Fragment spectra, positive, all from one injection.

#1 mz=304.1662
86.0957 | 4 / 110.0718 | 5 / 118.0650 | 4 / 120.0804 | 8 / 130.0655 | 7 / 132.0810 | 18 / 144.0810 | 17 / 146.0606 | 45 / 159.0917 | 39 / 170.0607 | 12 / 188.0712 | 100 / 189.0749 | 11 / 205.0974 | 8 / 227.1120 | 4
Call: Tentatively Val-trp, CC(C)C(N)C(=O)NC(Cc1c[nH]c2ccccc12)C(=O)O or a related isomer (C16H21N3O3, [M+H]+). Likely class: Carboxylic acids and derivatives. RT 223 s.
Annotated peaks: 86.0957: C5H12N+; 110.0718: C5H8N3+; 118.0650: C8H8N+; 120.0804: C8H10N+; 130.0655: C9H8N+; 132.0810: C9H10N+; 144.0810: C10H10N+; 146.0606: C9H8NO+; 159.0917: C10H11N2+; 188.0712: C11H10NO2+; 205.0974: C11H13N2O2+
Possible structures for C16H21N3O3 [M+H]+ (probability): Val-trp, CC(C)C(N)C(=O)NC(Cc1c[nH]c2ccccc12)C(=O)O: 0.62; 2-(2-aminopentanoylamino)-3-(1H-indol-3-yl)propanoic acid, CCCC(N)C(=O)NC(Cc1c[nH]c2ccccc12)C(=O)O: 0.07; tryptophylvaline, CC(C)C(NC(=O)C(N)Cc1c[nH]c2ccccc12)C(=O)O: 0.04; none of these: 0.27

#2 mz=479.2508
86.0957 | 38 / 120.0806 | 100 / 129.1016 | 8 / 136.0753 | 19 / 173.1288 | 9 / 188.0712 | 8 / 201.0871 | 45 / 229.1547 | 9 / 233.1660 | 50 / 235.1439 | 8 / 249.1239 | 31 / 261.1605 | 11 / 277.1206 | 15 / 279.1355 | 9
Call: Tentatively Glu-Leu-Phe-Ala, CC(C)CC(NC(=O)C(N)CCC(=O)O)C(=O)NC(Cc1ccccc1)C(=O)NC(C)C(=O)O or a related isomer (C23H34N4O7, [M+H]+). RT 227 s.
Annotated peaks: 86.0957: C5H12N+; 120.0806: C8H10N+; 129.1016: C6H13N2O+; 136.0753: C8H10NO+; 173.1288: C8H17N2O2+; 188.0712: C11H10NO2+; 201.0871: C8H13N2O4+; 229.1547: C11H21N2O3+; 235.1439: C13H19N2O2+; 249.1239: C13H17N2O3+; 261.1605: C15H21N2O2+

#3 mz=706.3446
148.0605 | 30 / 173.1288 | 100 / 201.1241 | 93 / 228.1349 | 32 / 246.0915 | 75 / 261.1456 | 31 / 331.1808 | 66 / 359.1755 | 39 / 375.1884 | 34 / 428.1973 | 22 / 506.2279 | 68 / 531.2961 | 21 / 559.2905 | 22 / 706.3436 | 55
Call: No formula scored well. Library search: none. RT 229 s.

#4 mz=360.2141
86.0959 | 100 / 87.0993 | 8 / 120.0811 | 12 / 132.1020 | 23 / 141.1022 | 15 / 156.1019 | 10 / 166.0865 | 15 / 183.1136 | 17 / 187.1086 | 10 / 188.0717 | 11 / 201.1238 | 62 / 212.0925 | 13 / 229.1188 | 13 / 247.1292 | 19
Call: Tentatively Leu-Asp-Ile, CCC(C)C(NC(=O)C(CC(=O)O)NC(=O)C(N)CC(C)C)C(=O)O or a related isomer (C16H29N3O6, [M+H]+). RT 231 s.
Annotated peaks: 86.0959: C5H12N+; 120.0811: C8H10N+; 132.1020: C6H14NO2+; 141.1022: C7H13N2O+; 156.1019: C8H14NO2+; 166.0865: C9H12NO2+; 201.1238: C9H17N2O3+; 229.1188: C10H17N2O4+; 247.1292: C10H19N2O5+
Possible structures for C16H29N3O6 [M+H]+ (probability): Ile-Asp-Ile, CCC(C)C(N)C(=O)NC(CC(=O)O)C(=O)NC(C(=O)O)C(C)CC: 0.13; Leu-Asp-Ile, CCC(C)C(NC(=O)C(CC(=O)O)NC(=O)C(N)CC(C)C)C(=O)O: 0.08; Ile-Asp-Leu, CCC(C)C(N)C(=O)NC(CC(=O)O)C(=O)NC(CC(C)C)C(=O)O: 0.06; Leu-Asp-Leu, CC(C)CC(N)C(=O)NC(CC(=O)O)C(=O)NC(CC(C)C)C(=O)O: 0.06; none of these: 0.67

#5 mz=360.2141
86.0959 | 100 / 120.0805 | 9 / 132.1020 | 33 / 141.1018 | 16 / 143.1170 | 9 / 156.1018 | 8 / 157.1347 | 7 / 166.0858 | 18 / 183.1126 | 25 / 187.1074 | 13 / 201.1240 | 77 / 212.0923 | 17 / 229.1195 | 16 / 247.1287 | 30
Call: Tentatively Leu-Asp-Ile, CCC(C)C(NC(=O)C(CC(=O)O)NC(=O)C(N)CC(C)C)C(=O)O or a related isomer (C16H29N3O6, [M+H]+). RT 236 s.
Annotated peaks: 86.0959: C5H12N+; 120.0805: C8H10N+; 132.1020: C6H14NO2+; 141.1018: C7H13N2O+; 143.1170: C7H15N2O+; 156.1018: C8H14NO2+; 166.0858: C9H12NO2+; 183.1126: C9H15N2O2+; 187.1074: C8H15N2O3+; 201.1240: C9H17N2O3+; 212.0923: C10H14NO4+; 229.1195: C13H15N3O+•; 247.1287: C10H19N2O5+
Possible structures for C16H29N3O6 [M+H]+ (probability): Ile-Asp-Ile, CCC(C)C(N)C(=O)NC(CC(=O)O)C(=O)NC(C(=O)O)C(C)CC: 0.13; Leu-Asp-Ile, CCC(C)C(NC(=O)C(CC(=O)O)NC(=O)C(N)CC(C)C)C(=O)O: 0.08; Ile-Asp-Leu, CCC(C)C(N)C(=O)NC(CC(=O)O)C(=O)NC(CC(C)C)C(=O)O: 0.06; Leu-Asp-Leu, CC(C)CC(N)C(=O)NC(CC(=O)O)C(=O)NC(CC(C)C)C(=O)O: 0.06; none of these: 0.67

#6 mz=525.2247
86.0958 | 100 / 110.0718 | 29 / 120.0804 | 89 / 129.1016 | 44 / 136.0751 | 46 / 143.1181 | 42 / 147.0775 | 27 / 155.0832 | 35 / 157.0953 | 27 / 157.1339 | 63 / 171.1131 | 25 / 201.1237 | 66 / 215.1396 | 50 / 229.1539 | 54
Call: Fragments with one fitting formula: 157.1339 C8H17N2O+, 143.1181 C7H15N2O+, 120.0804 C8H10N+, 86.0958 C5H12N+. No formula scored well. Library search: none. RT 237 s.

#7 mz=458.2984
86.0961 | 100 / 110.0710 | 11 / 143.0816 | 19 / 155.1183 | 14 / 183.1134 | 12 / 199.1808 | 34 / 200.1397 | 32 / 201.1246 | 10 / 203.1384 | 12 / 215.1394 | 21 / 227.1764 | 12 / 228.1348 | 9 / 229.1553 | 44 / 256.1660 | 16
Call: Fragments with one fitting formula: 155.1183 C8H15N2O+, 86.0961 C5H12N+. No formula scored well. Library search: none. RT 239 s.

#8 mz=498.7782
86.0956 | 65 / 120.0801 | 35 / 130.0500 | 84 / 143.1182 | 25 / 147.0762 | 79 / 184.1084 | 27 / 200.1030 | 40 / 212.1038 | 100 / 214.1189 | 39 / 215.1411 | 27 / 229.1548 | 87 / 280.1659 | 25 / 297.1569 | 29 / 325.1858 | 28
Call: Fragments with one fitting formula: 147.0762 C5H11N2O3+, 143.1182 C7H15N2O+, 130.0500 C5H8NO3+, 120.0801 C8H10N+, 86.0956 C5H12N+. No formula scored well. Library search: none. RT 239 s.

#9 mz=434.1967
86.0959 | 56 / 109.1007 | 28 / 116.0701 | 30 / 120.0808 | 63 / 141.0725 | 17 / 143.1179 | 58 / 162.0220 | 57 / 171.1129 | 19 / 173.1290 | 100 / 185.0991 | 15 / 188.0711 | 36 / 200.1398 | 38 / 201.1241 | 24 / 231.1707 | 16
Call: Ion C18H32N3O7S+, likely [M+H]+ of C18H31N3O7S; structure open. Likely class: Carboxylic acids and derivatives. This scan alone may not settle the call. RT 243 s.
Annotated peaks: 86.0959: C5H12N+; 109.1007: C8H13+; 116.0701: C5H10NO2+; 120.0808: C8H10N+; 141.0725: C8H13S+; 143.1179: C7H15N2O+; 162.0220: C5H8NO3S+; 171.1129: C8H15N2O2+; 173.1290: C8H17N2O2+; 185.0991: C10H17OS+; 188.0711: C11H10NO2+; 200.1398: C9H18N3O2+; 201.1241: C9H17N2O3+; 231.1707: C11H23N2O3+
Possible structures for C18H31N3O7S [M+H]+ (probability): CCCCCC(CC=O)SCC(NC(=O)CCC(N)C(=O)O)C(=O)NCC(=O)O: 0.26; none of these: 0.74

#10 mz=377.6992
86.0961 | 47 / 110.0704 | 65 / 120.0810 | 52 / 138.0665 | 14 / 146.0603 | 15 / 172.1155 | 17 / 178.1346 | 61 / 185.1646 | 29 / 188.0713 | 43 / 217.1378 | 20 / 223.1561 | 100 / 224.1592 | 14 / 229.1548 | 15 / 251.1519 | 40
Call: Fragments with one fitting formula: 120.0810 C8H10N+, 110.0704 C5H8N3+, 86.0961 C5H12N+. No formula scored well. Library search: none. RT 248 s.

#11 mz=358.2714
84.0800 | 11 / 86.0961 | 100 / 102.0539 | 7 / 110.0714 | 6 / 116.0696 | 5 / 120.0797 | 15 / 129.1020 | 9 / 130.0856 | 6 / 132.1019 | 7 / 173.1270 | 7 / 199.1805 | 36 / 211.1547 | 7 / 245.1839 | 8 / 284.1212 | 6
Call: Tentatively Leu-Leu-Ile, CCC(C)C(NC(=O)C(CC(C)C)NC(=O)C(N)CC(C)C)C(=O)O or a related isomer (C18H35N3O4, [M+H]+). RT 250 s.
Annotated peaks: 84.0800: C5H10N+; 86.0961: C5H12N+; 102.0539: C4H8NO2+; 110.0714: C5H8N3+; 116.0696: C5H10NO2+; 120.0797: C8H10N+; 129.1020: C6H13N2O+; 130.0856: C6H12NO2+; 132.1019: C6H14NO2+; 199.1805: C11H23N2O+
Possible structures for C18H35N3O4 [M+H]+ (probability): Leu-leu-leu, CC(C)CC(N)C(=O)NC(CC(C)C)C(=O)NC(CC(C)C)C(=O)O: 0.13; Leu-Leu-Ile, CCC(C)C(NC(=O)C(CC(C)C)NC(=O)C(N)CC(C)C)C(=O)O: 0.04; Ile-Ile-Ile, CCC(C)C(N)C(=O)NC(C(=O)NC(C(=O)O)C(C)CC)C(C)CC: 0.03; none of these: 0.80

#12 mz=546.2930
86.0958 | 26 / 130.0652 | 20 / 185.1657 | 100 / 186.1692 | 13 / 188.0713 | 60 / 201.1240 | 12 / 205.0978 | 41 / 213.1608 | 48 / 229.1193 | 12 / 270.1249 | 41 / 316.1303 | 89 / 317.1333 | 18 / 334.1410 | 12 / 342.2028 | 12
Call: Ion C27H40N5O7+, likely [M+H]+ of C27H39N5O7; structure open. Likely class: Polypeptides. RT 250 s.
Annotated peaks: 86.0958: C5H12N+; 130.0652: C9H8N+; 188.0713: C11H10NO2+; 201.1240: C9H17N2O3+; 205.0978: C11H13N2O2+; 229.1193: C13H15N3O+•; 270.1249: C17H18O3+•; 334.1410: C18H22O6+•
Possible structures for C27H39N5O7 [M+H]+ (probability): CC(C)CC(N)C(=O)NC(C(=O)NC(CCC(=O)O)C(=O)NC(Cc1c[nH]c2ccccc12)C(=O)O)C(C)C (in silico): 0.07; CCC(C)C(N)C(=O)NC(C(=O)NC(CCC(=O)O)C(=O)NC(Cc1c[nH]c2ccccc12)C(=O)O)C(C)C (in silico): 0.06; none of these: 0.87

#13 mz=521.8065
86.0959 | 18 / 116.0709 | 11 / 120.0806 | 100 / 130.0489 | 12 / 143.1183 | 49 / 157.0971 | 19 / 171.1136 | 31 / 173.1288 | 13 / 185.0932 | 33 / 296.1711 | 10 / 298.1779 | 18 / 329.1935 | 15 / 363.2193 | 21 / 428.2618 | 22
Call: Fragments with one fitting formula: 143.1183 C7H15N2O+, 130.0489 C5H8NO3+, 120.0806 C8H10N+, 116.0709 C5H10NO2+, 86.0959 C5H12N+. No formula scored well. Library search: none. RT 253 s.

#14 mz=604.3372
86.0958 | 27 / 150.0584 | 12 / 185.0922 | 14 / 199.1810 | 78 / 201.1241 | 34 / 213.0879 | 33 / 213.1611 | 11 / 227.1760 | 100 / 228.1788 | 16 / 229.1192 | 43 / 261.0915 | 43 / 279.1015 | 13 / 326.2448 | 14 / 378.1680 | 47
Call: Tentative composition C27H50N5O8S+. RT 256 s.
Annotated peaks: 86.0958: C5H12N+; 150.0584: C5H12NO2S+; 185.0922: C8H13N2O3+; 199.1810: C11H23N2O+; 201.1241: C9H17N2O3+; 227.1760: C12H23N2O2+; 229.1192: C10H17N2O4+; 261.0915: C18H13O2+; 378.1680: C15H28N3O6S+

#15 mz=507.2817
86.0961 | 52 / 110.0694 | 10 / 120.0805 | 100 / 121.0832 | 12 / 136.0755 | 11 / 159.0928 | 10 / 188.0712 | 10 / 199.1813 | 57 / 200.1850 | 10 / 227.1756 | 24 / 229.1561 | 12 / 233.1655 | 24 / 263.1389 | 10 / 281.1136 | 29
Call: Ion C25H39N4O7+, likely [M+H]+ of C25H38N4O7; structure open. This scan alone may not settle the call. RT 258 s.
Annotated peaks: 86.0961: C5H12N+; 120.0805: C8H10N+; 136.0755: C8H10NO+; 188.0712: C11H10NO2+; 227.1756: C12H23N2O2+; 229.1561: C14H19N3+•; 233.1655: C14H21N2O+; 263.1389: C14H19N2O3+; 281.1136: C13H17N2O5+
Possible structures for C25H38N4O7 [M+H]+ (probability): CC(C)CC(NC(=O)C(NC(=O)C(N)CCC(=O)O)C(C)C)C(=O)NC(Cc1ccccc1)C(=O)O: 0.07; CC(C)CC(NC(=O)C(N)CC(=O)O)C(=O)NC(CC(C)C)C(=O)NC(Cc1ccccc1)C(=O)O (in silico): 0.04; none of these: 0.89

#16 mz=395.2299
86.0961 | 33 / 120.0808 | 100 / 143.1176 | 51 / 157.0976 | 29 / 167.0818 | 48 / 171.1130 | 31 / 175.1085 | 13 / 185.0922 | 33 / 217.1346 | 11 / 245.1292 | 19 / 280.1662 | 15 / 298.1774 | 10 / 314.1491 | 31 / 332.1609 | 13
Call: Fragments with one fitting formula: 120.0808 C8H10N+, 86.0961 C5H12N+. Tentative formulas, best first: C19H31N4O5+ 0.12. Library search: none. RT 261 s.

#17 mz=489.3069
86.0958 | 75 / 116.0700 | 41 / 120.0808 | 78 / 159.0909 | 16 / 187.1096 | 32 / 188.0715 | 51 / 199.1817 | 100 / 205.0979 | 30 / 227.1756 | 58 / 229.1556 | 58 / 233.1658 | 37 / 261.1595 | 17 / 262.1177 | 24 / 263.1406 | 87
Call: Ion C26H41N4O5+, likely [M+H]+ of C26H40N4O5; structure open. Likely class: Polypeptides. RT 264 s.
Annotated peaks: 86.0958: C5H12N+; 116.0700: C5H10NO2+; 120.0808: C8H10N+; 159.0909: C10H11N2+; 187.1096: C11H13N3+•; 205.0979: C11H13N2O2+; 227.1756: C12H23N2O2+; 229.1556: C14H19N3+•; 261.1595: C15H21N2O2+; 262.1177: C13H16N3O3+; 263.1406: C17H17N3+•
Possible structures for C26H40N4O5 [M+H]+ (probability): CCC(C)C(NC(=O)C(N)CC(C)C)C(=O)NC(Cc1ccccc1)C(=O)N1CCCC1C(=O)O (in silico): 0.07; CC(C)CC(N)C(=O)NC(CC(C)C)C(=O)NC(Cc1ccccc1)C(=O)N1CCCC1C(=O)O (in silico): 0.07; none of these: 0.86

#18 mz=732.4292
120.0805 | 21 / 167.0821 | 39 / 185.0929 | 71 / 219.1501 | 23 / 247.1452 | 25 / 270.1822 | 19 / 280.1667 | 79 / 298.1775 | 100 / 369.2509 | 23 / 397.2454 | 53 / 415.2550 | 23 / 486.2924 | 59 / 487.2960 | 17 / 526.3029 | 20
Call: Tentative composition C36H58N7O9+. RT 267 s.
Annotated peaks: 120.0805: C8H10N+; 167.0821: C8H11N2O2+; 298.1775: C15H20N7+; 415.2550: C19H35N4O6+

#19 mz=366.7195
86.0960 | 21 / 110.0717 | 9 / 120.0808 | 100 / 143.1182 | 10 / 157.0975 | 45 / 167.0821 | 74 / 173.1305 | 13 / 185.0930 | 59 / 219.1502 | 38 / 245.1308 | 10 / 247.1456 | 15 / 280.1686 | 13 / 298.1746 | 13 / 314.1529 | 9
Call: Fragments with one fitting formula: 143.1182 C7H15N2O+, 120.0808 C8H10N+, 86.0960 C5H12N+. No formula scored well. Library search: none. RT 267 s.

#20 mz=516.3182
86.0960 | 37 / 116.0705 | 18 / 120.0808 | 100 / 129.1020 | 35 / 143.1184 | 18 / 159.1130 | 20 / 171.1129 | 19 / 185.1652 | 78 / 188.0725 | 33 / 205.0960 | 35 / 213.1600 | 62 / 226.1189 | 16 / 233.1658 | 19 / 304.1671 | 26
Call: Fragments with one fitting formula: 143.1184 C7H15N2O+, 120.0808 C8H10N+, 116.0705 C5H10NO2+, 86.0960 C5H12N+. No formula scored well. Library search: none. RT 268 s.

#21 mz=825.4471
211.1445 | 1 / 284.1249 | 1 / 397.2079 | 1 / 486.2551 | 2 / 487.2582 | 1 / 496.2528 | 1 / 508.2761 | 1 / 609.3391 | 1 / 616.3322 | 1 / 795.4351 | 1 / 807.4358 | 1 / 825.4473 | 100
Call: Tentative composition C39H62N8NaO10+. RT 269 s.
Annotated peaks: 795.4351: C38H60N8NaO9+; 807.4358: C39H60N8NaO9+; 825.4473: C39H62N8NaO10+ precursor

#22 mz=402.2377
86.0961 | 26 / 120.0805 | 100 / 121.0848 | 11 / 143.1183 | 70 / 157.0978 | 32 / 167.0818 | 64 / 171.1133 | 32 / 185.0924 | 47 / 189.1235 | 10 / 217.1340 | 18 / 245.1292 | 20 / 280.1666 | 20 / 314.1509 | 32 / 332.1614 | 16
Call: Fragments with one fitting formula: 143.1183 C7H15N2O+, 120.0805 C8H10N+, 86.0961 C5H12N+. No formula scored well. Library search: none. RT 270 s.

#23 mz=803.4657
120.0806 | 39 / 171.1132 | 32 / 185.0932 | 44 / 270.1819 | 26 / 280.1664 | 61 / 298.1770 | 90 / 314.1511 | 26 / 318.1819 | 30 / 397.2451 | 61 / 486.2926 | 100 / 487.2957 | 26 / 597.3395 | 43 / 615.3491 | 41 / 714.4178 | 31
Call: Fragments with one fitting formula: 120.0806 C8H10N+. No formula scored well. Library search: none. RT 270 s.

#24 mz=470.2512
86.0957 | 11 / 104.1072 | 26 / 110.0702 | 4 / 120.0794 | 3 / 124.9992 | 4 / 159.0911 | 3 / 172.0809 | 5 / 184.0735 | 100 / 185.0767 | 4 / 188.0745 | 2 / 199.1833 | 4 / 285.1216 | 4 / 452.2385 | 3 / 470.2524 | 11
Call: Tentatively the lipid LPC 12:1;O2 (C20H40NO9P, [M+H]+). RT 275 s.
Annotated peaks: 86.0957: C5H12N+; 104.1072: C5H14NO+; 124.9992: C2H6O4P+; 184.0735: C5H15NO4P+; 470.2524: C20H41NO9P+ precursor

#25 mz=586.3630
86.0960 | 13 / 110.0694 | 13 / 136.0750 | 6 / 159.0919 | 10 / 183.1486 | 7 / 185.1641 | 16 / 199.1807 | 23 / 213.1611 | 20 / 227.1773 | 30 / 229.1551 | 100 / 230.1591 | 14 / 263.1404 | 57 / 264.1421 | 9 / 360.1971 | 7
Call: Tentative composition C31H48N5O6+. The call may need more than this one scan. RT 276 s.
Annotated peaks: 86.0960: C5H12N+; 136.0750: C8H10NO+; 159.0919: C10H11N2+; 183.1486: C10H19N2O+; 185.1641: C10H21N2O+; 199.1807: C11H23N2O+; 229.1551: C11H21N2O3+; 263.1404: C17H17N3+•

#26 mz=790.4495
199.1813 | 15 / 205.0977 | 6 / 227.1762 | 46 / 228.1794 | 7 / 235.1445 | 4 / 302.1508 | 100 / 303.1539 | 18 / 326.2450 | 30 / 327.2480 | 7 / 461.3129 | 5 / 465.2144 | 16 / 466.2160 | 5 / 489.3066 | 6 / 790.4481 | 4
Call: Tentatively CCC(C)C(NC(=O)C(N)CC(C)C)C(=O)NC(C(=O)NC(Cc1ccc(O)cc1)C(=O)N1CCCC1C(=O)NC(Cc1c[nH]c2ccccc12)C(=O)O)C(C)C or a related isomer (C42H59N7O8, [M+H]+). Likely class: Polypeptides. RT 277 s.
Annotated peaks: 205.0977: C11H13N2O2+; 227.1762: C12H23N2O2+; 489.3066: C26H41N4O5+; 790.4481: C42H60N7O8+ precursor
Possible structures for C42H59N7O8 [M+H]+ (probability): CCC(C)C(NC(=O)C(N)CC(C)C)C(=O)NC(C(=O)NC(Cc1ccc(O)cc1)C(=O)N1CCCC1C(=O)NC(Cc1c[nH]c2ccccc12)C(=O)O)C(C)C: 0.31; none of these: 0.69

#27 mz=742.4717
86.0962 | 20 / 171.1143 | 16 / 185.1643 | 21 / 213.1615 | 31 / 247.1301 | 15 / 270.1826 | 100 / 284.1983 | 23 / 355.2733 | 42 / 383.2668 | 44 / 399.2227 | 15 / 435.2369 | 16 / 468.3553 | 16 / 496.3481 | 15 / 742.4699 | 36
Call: Fragments with one fitting formula: 86.0962 C5H12N+. No formula scored well. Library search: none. RT 285 s.

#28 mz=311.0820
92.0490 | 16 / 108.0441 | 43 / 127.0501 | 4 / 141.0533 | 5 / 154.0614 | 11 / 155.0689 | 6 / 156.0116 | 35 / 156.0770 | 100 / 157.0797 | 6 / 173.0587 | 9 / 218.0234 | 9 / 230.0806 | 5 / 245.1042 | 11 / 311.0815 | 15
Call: [M+H]+ of C12H14N4O4S, probably Sulfadimethoxine, COc1cc(NS(=O)(=O)c2ccc(N)cc2)nc(OC)n1. Likely class: Benzene and substituted derivatives. RT 287 s.
Annotated peaks: 92.0490: C6H6N+ (*c1ccc(N)cc1); 108.0441: C6H6NO+; 127.0501: C5H7N2O2+; 154.0614: C6H8N3O2+ (*Nc1cc(OC)nc(OC)n1); 156.0116: C6H6NO2S+ (*S(=O)(=O)c1ccc(N)cc1); 156.0770: C6H10N3O2+ (*Nc1cc(OC)nc(OC)n1); 218.0234: C6H8N3O4S+ (*S(=O)(=O)Nc1cc(OC)nc(OC)n1); 311.0815: C12H15N4O4S+ precursor
Possible structures for C12H14N4O4S [M+H]+ (probability): Sulfadimethoxine, COc1cc(NS(=O)(=O)c2ccc(N)cc2)nc(OC)n1: 0.79; sulphamoprine, COc1cc(OC)nc(NS(=O)(=O)c2ccc(N)cc2)n1: 0.09; Sulfadoxine, COc1ncnc(NS(=O)(=O)c2ccc(N)cc2)c1OC: 0.05; none of these: 0.07

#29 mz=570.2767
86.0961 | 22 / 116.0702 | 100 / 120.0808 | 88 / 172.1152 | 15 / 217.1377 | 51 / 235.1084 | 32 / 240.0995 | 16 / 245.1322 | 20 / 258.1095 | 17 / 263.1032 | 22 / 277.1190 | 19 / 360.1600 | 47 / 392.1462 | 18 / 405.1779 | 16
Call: Fragments with one fitting formula: 120.0808 C8H10N+, 116.0702 C5H10NO2+, 86.0961 C5H12N+. No formula scored well. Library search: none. RT 289 s.

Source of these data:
Organism or sample type: Kyphosus hawaiiensis
Mass spectrometer: maXis
Study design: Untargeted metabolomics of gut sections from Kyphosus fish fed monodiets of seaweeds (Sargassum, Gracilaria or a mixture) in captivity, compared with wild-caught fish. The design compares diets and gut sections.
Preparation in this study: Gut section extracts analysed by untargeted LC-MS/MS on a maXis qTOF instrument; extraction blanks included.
Treatment: wild diet
Setting: wild-caught
Material: pyloric caeca
Title: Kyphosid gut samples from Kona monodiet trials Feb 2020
